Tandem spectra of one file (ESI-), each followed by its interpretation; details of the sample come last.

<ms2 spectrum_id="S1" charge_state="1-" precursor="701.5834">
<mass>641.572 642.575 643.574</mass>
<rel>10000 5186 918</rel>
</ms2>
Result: Ranked ion formulas (unconfirmed): C41H82O6P- (77% of fragment height). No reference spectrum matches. Elutes at 661 s.

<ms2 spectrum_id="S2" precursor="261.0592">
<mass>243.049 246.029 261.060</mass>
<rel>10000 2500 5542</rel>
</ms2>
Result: Losses from the precursor: H2O to 243.049. Likely formula C8H16O8 ([M+Na-2H]-, ion C8H14NaO8-). This ion alone may not settle the call. (p = 0.77). Elutes at 823 s.

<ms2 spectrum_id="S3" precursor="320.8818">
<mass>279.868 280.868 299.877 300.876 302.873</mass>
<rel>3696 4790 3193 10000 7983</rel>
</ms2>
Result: Reads as inorganic or metal-containing ion. (p = 0.80). Elutes at 697 s.

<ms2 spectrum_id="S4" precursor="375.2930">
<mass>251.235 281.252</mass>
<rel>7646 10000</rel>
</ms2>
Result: Ion formula probably C21H43O3S-. This ion alone may not settle the call. Elutes at 538 s.

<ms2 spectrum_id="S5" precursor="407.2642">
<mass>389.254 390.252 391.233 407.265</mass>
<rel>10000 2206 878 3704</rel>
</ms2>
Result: Losses from the precursor: H2O to 389.254. Ion formula probably C20H39O8-. A better scan would help confirm this. (p = 0.80). Elutes at 854 s.

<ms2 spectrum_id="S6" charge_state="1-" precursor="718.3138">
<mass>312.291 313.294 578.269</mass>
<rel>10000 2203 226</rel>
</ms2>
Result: Formula: undetermined. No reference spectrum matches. Elutes at 630 s.

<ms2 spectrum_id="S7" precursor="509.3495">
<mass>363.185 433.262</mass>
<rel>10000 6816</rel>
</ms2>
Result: Ion formula C29H49O7-; adduct and structure open. This ion alone may not settle the call. Some main peaks are unassigned, so the spectrum may be mixed. Elutes at 661 s.

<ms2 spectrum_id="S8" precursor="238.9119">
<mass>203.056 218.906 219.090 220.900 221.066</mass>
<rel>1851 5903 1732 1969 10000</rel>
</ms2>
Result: Losses from the precursor: HF to 218.906. Formula: undetermined. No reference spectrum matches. The spectrum may be mixed. Elutes at 688 s.

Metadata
Acquired on: Bruker timsTOF
Run type: blank
Study: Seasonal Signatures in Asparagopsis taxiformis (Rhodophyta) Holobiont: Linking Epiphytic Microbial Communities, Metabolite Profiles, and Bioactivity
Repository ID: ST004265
